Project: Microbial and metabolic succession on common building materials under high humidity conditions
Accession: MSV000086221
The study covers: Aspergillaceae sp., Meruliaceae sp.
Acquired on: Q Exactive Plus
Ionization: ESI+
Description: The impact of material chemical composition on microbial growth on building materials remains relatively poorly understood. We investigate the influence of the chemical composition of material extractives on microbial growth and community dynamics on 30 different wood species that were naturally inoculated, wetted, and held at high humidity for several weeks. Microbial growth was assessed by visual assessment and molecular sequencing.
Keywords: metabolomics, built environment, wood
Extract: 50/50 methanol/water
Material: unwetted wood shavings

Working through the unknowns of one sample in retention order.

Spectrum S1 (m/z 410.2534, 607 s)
75.026 5
93.070 4
95.085 4 = C7H11+
107.085 5 = C8H11+
119.085 15 = C9H11+
121.101 4 = C9H13+
133.101 8 = C10H13+
137.060 9 = C8H9O2+
147.116 4 = C11H15+
149.096 5 = C10H13O+
153.091 4 = C9H13O2+
163.075 10 = C10H11O2+
165.091 17 = C10H13O2+
169.101 4
177.090 14 = C11H13O2+
205.122 15 = C13H17O2+
221.132 9 = C17H17+
223.148 63 = C17H19+
237.163 33
257.044 5
265.158 28 = C19H21O+
279.175 16
281.151 7
283.169 100 = C19H23O2+
284.173 10
297.184 44 = C20H25O2+
307.167 4
311.199 12
313.215 5 = C21H29O2+ loss of CH7NO4
315.193 15
325.179 14 = C21H25O3+ loss of CH11NO3
329.211 3
339.194 3
343.189 12 = C21H27O4+ loss of CH9NO2
357.205 34 = C22H29O4+ loss of 2 H2O + NH3
375.217 4
Annotation?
C22H36NO6+; most likely C22H32O6 as [M+NH4]+. No structure assigned.

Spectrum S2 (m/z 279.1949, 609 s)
57.070 10 = C4H9+
67.054 4
69.070 3
77.038 43 = C6H5+
79.054 38 = C6H7+
81.070 5 = C6H9+
83.049 4 = C5H7O+
85.101 9 = C6H13+
91.054 24 = C7H7+
93.070 5 = C7H9+
95.049 17 = C6H7O+
95.085 7 = C7H11+
105.070 5 = C8H9+
107.049 24 = C7H7O+
107.085 4 = C8H11+
117.070 7 = C9H9+
119.085 13 = C9H11+
129.070 3
131.086 4
147.080 25 = C10H11O+
147.117 4
149.023 100
149.096 4 = C10H13O+
150.027 5
151.075 12 = C9H11O2+
157.122 3
203.179 9 = C15H23+ loss of C2H4O3
219.174 4 = C15H23O+ loss of C2H4O2
221.190 5 = C15H25O+ loss of C2H2O2
Best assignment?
Composition C17H27O3+; not identified further.

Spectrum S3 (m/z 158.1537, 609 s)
57.070 2 = C4H9+
91.054 2
95.085 1 = C7H11+ loss of C2H9NO
102.091 28 = C5H12NO+ loss of C4H8
105.070 1
117.070 3
117.960 1
129.070 2
131.085 6
142.077 4
144.093 2
158.154 100 = C9H20NO+ precursor
Annotation?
C9H20NO+; most likely C9H19NO as [M+H]+. No structure assigned. A better scan would help confirm this.

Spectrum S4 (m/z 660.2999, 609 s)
107.086 8 = C8H11+
119.085 19 = C9H11+
133.101 8 = C10H13+
159.081 9 = C11H11O+
161.096 17 = C11H13O+
183.080 17 = C13H11O+
209.097 10 = C15H13O+
211.112 10 = C15H15O+
243.102 8 = C15H15O3+
255.101 13 = C16H15O3+
275.143 9 = C20H19O+
277.158 10 = C20H21O+
285.127 10 = C21H17O+
291.175 8 = C21H23O+
301.158 26 = C22H21O+
315.173 15 = C23H23O+
319.168 21 = C22H23O2+
325.158 8 = C24H21O+
333.185 14 = C23H25O2+
337.178 22 = C22H25O3+
343.168 35 = C24H23O2+
347.202 10
351.195 13 = C23H27O3+
357.183 18
361.178 91 = C24H25O3+
362.183 11
375.195 29 = C25H27O3+
379.189 28 = C24H27O4+
385.177 21
393.205 23 = C25H29O4+
403.190 66 = C26H27O4+
404.192 14
421.200 100 = C26H29O5+
422.204 14
439.211 47 = C26H31O6+
481.222 14 = C28H33O7+
Annotation?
Ion formula probably C34H46NO12+.

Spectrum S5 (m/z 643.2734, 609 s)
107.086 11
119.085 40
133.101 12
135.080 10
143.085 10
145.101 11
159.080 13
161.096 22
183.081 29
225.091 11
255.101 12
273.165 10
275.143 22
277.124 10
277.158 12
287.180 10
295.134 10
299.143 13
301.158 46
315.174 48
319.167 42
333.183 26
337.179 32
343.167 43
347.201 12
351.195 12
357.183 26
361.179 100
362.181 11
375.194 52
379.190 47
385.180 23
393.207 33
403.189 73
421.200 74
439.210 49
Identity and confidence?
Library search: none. No formula scored well. Neutral losses: C12H20O10 to 319.167. Low-mass fragments fit 145.101 C11H13+, 143.085 C11H11+, 135.080 C9H11O+, 133.101 C10H13+, 119.085 C9H11+, 107.086 C8H11+.

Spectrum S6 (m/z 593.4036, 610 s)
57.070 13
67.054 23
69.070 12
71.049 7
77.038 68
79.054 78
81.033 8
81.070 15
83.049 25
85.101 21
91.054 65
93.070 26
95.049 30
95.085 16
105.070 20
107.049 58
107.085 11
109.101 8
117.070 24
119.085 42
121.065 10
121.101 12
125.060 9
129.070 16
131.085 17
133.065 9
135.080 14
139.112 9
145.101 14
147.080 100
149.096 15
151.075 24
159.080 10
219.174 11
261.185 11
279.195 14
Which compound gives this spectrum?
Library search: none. Tentative formulas, best first: C34H57O8+ (score 0.87, explains 100%). If right, neutral C34H56O8, [M+H]+. If C34H57O8+: fragments: 279.195 C17H27O3+, 261.185 C17H25O2+, 219.174 C15H23O+, 159.080 C11H11O+, 151.075 C9H11O2+, 149.096 C10H13O+, 147.080 C10H11O+, 145.101 C11H13+, 139.112 C9H15O+, 135.080 C9H11O+, 133.065 C9H9O+, 131.085 C10H11+, 129.070 C10H9+, 125.060 C7H9O2+, 121.101 C9H13+, 121.065 C8H9O+, 119.085 C9H11+, 117.070 C9H9+, 109.101 C8H13+, 107.085 C8H11+, 107.049 C7H7O+, 105.070 C8H9+, 95.085 C7H11+, 95.049 C6H7O+, 93.070 C7H9+, 91.054 C7H7+, 85.101 C6H13+, 83.049 C5H7O+, 81.070 C6H9+, 81.033 C5H5O+, 79.054 C6H7+, 77.038 C6H5+, 71.049 C4H7O+, 69.070 C5H9+, 67.054 C5H7+, 57.070 C4H9+.

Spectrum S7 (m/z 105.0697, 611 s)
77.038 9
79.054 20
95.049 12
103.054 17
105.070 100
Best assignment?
Composition C8H9+; not identified further.

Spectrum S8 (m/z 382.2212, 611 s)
93.070 4 = C7H9+
95.085 5 = C7H11+
121.101 11 = C9H13+
135.117 5 = C10H15+
145.101 12 = C11H13+
159.080 4
159.117 5 = C12H15+
163.111 100 = C11H15O+
164.119 44 = C11H16O+•
187.111 3
197.132 4 = C15H17+
199.148 9 = C15H19+
215.143 38 = C15H19O+
217.159 18 = C15H21O+
225.128 3
233.154 4
236.142 4
237.161 3
243.138 36
248.140 15 = C15H20O3+•
249.146 3
261.148 56 = C16H21O3+
262.151 3
266.151 5
269.153 5 = C18H21O2+
315.158 10 = C19H23O4+ loss of CH9NO2
341.093 3
Which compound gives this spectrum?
Ion formula probably C20H32NO6+.

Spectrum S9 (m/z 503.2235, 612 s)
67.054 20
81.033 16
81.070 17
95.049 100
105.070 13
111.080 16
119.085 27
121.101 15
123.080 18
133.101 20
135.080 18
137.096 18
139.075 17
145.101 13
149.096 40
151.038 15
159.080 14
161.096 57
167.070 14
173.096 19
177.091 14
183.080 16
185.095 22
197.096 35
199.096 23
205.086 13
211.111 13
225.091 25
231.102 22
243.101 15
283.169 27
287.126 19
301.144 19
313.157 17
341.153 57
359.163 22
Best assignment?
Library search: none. Tentative formulas, best first: C25H36NaO9+ (score 0.09, explains 93%). Low-mass fragments fit 167.070 C9H11O3+, 149.096 C10H13O+, 145.101 C11H13+, 139.075 C8H11O2+, 137.096 C9H13O+, 135.080 C9H11O+, 133.101 C10H13+, 123.080 C8H11O+, 121.101 C9H13+, 119.085 C9H11+, 111.080 C7H11O+, 105.070 C8H9+, 95.049 C6H7O+, 81.070 C6H9+, 81.033 C5H5O+, 67.054 C5H7+.

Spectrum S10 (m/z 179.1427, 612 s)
55.018 4
56.965 8
75.026 7
81.070 17 = C6H9+ loss of C6H10O
85.065 14 = C5H9O+ loss of C7H10
89.059 7
91.054 7 = C7H7+ loss of C5H12O
93.070 11 = C7H9+ loss of C5H10O
95.085 8 = C7H11+ loss of C5H8O
105.070 100 = C8H9+ loss of C4H10O
106.073 4
107.085 7 = C8H11+ loss of C4H8O
109.101 4
118.032 4
119.049 14
119.085 22 = C9H11+ loss of C3H8O
121.101 22 = C9H13+ loss of C3H6O
123.080 3
133.064 15
133.101 17 = C10H13+ loss of C2H6O
135.117 7 = C10H15+ loss of C2H4O
139.039 7
147.044 68
148.047 8
161.059 52
161.096 6
161.132 77 = C12H17+ loss of H2O
162.136 9
179.143 66 = C12H19O+ precursor
What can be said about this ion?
C12H19O+; most likely C12H18O as [M+H]+. No structure assigned.

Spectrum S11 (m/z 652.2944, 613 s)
81.033 17 = C5H5O+
95.013 52 = C5H3O2+
95.049 100 = C6H7O+
121.064 18 = C8H9O+
133.065 31 = C9H9O+
145.101 24 = C11H13+
157.101 24 = C12H13+
161.060 69 = C10H9O2+
169.101 18 = C13H13+
171.117 26 = C13H15+
175.075 25 = C11H11O2+
183.116 25 = C14H15+
185.132 26 = C14H17+
195.117 17 = C15H15+
197.132 21 = C15H17+
199.112 16 = C14H15O+
209.133 27 = C16H17+
211.111 30 = C15H15O+
211.148 20 = C16H19+
213.127 24 = C15H17O+
225.128 17 = C16H17O+
225.162 17
227.106 24 = C15H15O2+
229.123 19
229.158 40 = C16H21O+
235.149 22
237.127 18 = C17H17O+
239.142 17 = C17H19O+
249.127 17 = C18H17O+
253.158 17 = C18H21O+
255.138 16 = C17H19O2+
281.153 18 = C19H21O2+
295.170 24 = C20H23O2+
307.169 26 = C21H23O2+
309.184 28 = C21H25O2+
395.184 22 = C24H27O5+
Annotation?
Ion formula probably C32H46NO13+.

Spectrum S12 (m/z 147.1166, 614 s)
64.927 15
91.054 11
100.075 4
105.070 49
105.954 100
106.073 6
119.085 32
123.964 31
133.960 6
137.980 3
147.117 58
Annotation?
Ion formula probably C11H15+.

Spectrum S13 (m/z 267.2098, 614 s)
67.054 15 = C5H7+
69.070 18 = C5H9+
81.070 37 = C6H9+
93.070 15 = C7H9+
95.085 47 = C7H11+
98.984 20
105.070 22 = C8H9+
107.085 26 = C8H11+
109.065 14
109.101 35 = C8H13+
119.086 25 = C9H11+
121.101 15 = C9H13+
123.117 26 = C9H15+
131.086 24 = C10H11+
133.101 18 = C10H13+
145.101 41 = C11H13+
147.117 34 = C11H15+
157.101 16 = C12H13+
161.096 15
161.133 16 = C12H17+
185.132 18 = C14H17+ loss of C6H10
187.148 15 = C14H19+ loss of C6H8
189.127 15
191.143 16
197.133 18 = C15H17+ loss of C5H10
203.143 15
205.159 15
207.138 23
211.148 25 = C16H19+ loss of C4H8
215.143 14
225.164 19 = C17H21+ loss of C3H6
231.138 18
233.153 43
249.148 20
251.164 45
267.211 100 = C20H27+ precursor
Best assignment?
Ion formula probably C20H27+.

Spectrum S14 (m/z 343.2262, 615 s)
75.026 36
81.070 9 = C6H9+
93.070 3 = C7H9+
95.085 9 = C7H11+
105.033 3 = C7H5O+
105.069 6 = C8H9+
107.085 6 = C8H11+
109.101 7 = C8H13+
117.072 4
119.085 8 = C9H11+
121.101 3 = C9H13+
131.085 5 = C10H11+
133.101 13 = C10H13+
135.116 7 = C10H15+
145.101 11 = C11H13+
147.116 7 = C11H15+
157.101 6 = C12H13+
159.116 7 = C12H15+
161.132 5 = C12H17+
163.075 7 = C10H11O2+
171.117 7 = C13H15+
173.132 7 = C13H17+
183.117 3 = C14H15+
185.131 12 = C14H17+
187.148 7 = C14H19+
199.148 6 = C15H19+
201.164 6 = C15H21+
211.148 6 = C16H19+
213.164 8 = C16H21+
227.179 8 = C17H23+
228.187 34 = C17H24+•
229.192 3
237.161 2
267.210 6 = C20H27+ loss of C2H4O3
301.177 3
343.226 100 = C22H31O3+ precursor
What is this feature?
Composition C22H31O3+; not identified further.
Possible structures for C22H32O4 [M+H-H2O]+ (probability): Iloprost, CC#CCC(C)C(O)C=CC1C(O)CC2CC(=CCCCC(=O)O)CC21 (0.13) | not listed (0.87)

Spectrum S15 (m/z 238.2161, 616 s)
67.054 22 = C5H7+
69.070 23 = C5H9+
79.054 18 = C6H7+
81.070 70 = C6H9+
91.054 27 = C7H7+
93.070 48 = C7H9+
95.085 74 = C7H11+
105.033 19
105.070 85 = C8H9+
107.085 66 = C8H11+
109.065 16 = C7H9O+
109.101 98 = C8H13+
119.085 66 = C9H11+
121.101 52 = C9H13+
123.117 35 = C9H15+
127.112 22 = C8H15O+
133.101 100
134.104 15
135.080 24
135.117 40 = C10H15+
145.101 48
147.117 64
149.132 17 = C11H17+ loss of C4H11NO
151.112 35 = C10H15O+ loss of C5H13N
159.117 49
161.132 49 = C12H17+ loss of C3H11NO
163.075 18
163.112 23
175.148 40 = C13H19+ loss of C2H9NO
177.164 16 = C13H21+ loss of C2H7NO
191.179 18 = C14H23+ loss of CH5NO
201.163 46
202.167 18
203.179 76 = C15H23+ loss of H2O + NH3
219.174 52
220.177 20
Best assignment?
C15H28NO+; most likely C15H24O as [M+NH4]+. No structure assigned.

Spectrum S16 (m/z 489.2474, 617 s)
93.070 29 = C7H9+
95.049 57 = C6H7O+
95.085 22 = C7H11+
107.085 27 = C8H11+
109.101 21 = C8H13+
119.085 36 = C9H11+
121.064 25 = C8H9O+
121.101 34 = C9H13+
133.101 35 = C10H13+
135.080 20 = C9H11O+
145.065 21 = C10H9O+
145.101 20 = C11H13+
147.080 84 = C10H11O+
149.096 100 = C10H13O+
159.080 26 = C11H11O+
161.096 17 = C11H13O+
171.116 19 = C13H15+
173.096 38 = C12H13O+
175.076 15 = C11H11O2+
177.091 24 = C11H13O2+
179.106 33 = C11H15O2+
185.096 20 = C13H13O+
189.127 24 = C13H17O+
191.106 17 = C12H15O2+
197.096 40 = C14H13O+
199.112 55 = C14H15O+
201.091 23 = C13H13O2+
217.122 44 = C14H17O2+
221.080 23 = C12H13O4+
225.127 20 = C16H17O+
265.158 15 = C19H21O+
269.153 20 = C18H21O2+
287.163 32 = C18H23O3+
315.158 25 = C19H23O4+
325.179 17 = C21H25O3+
381.278 15
Which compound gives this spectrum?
C27H37O8+; most likely C27H36O8 as [M+H]+. No structure assigned.
